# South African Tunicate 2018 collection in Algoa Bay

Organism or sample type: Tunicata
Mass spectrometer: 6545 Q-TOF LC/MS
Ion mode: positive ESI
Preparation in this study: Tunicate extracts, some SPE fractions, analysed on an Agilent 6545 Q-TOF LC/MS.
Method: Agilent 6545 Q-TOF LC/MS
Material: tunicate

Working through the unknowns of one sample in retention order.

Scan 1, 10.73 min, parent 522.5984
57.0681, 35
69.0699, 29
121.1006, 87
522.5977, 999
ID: Composition C36H76N+; not identified further.

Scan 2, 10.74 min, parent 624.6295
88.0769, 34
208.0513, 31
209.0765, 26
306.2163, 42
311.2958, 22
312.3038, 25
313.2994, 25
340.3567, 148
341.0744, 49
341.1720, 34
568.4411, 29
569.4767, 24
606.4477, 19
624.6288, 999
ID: Best ion formula, uncertain: C40H82NO3+.

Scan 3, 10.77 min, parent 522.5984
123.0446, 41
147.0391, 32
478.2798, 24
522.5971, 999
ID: Best ion formula, uncertain: C36H76N+.

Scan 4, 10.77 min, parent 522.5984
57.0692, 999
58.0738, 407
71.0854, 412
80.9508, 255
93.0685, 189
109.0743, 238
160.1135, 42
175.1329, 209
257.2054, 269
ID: Composition C36H76N+; not identified further.

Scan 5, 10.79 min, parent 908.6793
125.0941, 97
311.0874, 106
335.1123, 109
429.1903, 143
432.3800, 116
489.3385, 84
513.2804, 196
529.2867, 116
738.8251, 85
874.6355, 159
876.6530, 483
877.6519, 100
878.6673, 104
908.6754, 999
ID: Mass differences fit CH2O to 878.6673, CH4O to 876.6530.

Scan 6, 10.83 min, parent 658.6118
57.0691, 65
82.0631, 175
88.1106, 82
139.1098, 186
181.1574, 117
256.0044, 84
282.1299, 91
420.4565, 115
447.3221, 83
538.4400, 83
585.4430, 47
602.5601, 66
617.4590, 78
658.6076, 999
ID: Fragments with one fitting formula: 57.0691 C4H9+.

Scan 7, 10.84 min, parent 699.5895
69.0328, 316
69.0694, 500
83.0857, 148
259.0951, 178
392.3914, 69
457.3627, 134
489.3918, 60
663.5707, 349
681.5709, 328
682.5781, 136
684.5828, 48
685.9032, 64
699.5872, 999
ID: Fragments with one fitting formula: 83.0857 C6H11+, 69.0694 C5H9+.

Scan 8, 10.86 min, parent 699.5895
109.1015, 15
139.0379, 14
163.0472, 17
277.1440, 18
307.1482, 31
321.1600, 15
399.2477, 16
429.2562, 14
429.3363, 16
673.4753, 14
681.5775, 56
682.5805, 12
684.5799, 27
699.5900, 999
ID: Mass differences fit H2O to 681.5775. Fragments with one fitting formula: 109.1015 C8H13+.

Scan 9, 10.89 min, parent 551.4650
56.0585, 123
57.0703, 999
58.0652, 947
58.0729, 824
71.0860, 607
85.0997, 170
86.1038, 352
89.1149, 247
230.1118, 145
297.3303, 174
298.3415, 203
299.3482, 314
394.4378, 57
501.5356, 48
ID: Fragments with one fitting formula: 71.0860 C5H11+, 58.0652 C3H8N+, 57.0703 C4H9+.

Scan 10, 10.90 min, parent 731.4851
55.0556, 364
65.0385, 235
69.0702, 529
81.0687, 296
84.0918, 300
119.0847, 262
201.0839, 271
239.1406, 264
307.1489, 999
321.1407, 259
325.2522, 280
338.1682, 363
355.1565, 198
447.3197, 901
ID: Fragments with one fitting formula: 119.0847 C9H11+, 69.0702 C5H9+, 65.0385 C5H5+.

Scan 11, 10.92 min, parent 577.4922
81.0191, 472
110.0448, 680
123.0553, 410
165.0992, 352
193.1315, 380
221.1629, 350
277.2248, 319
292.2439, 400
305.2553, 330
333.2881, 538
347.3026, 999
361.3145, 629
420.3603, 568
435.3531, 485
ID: Fragments with one fitting formula: 123.0553 C6H7N2O+.

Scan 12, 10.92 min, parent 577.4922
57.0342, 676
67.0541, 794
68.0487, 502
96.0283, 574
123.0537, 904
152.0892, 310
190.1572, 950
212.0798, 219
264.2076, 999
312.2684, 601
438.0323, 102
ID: Fragments with one fitting formula: 68.0487 C4H6N+, 67.0541 C5H7+, 57.0342 C3H5O+.

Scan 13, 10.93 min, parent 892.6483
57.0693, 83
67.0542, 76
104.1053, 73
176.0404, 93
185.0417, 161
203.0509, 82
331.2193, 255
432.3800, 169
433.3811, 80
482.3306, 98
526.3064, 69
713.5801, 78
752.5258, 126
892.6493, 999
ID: Fragments with one fitting formula: 67.0542 C5H7+, 57.0693 C4H9+.

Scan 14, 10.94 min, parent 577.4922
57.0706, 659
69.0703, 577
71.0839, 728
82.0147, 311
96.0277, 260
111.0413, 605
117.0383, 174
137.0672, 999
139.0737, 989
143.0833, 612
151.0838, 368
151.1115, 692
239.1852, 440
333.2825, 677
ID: Fragments with one fitting formula: 69.0703 C5H9+, 57.0706 C4H9+.

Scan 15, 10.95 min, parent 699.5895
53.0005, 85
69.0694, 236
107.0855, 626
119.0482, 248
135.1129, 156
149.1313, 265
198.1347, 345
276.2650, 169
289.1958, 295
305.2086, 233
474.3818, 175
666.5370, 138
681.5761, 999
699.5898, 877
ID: Mass differences fit H2O to 681.5761. Fragments with one fitting formula: 149.1313 C11H17+, 107.0855 C8H11+, 69.0694 C5H9+.
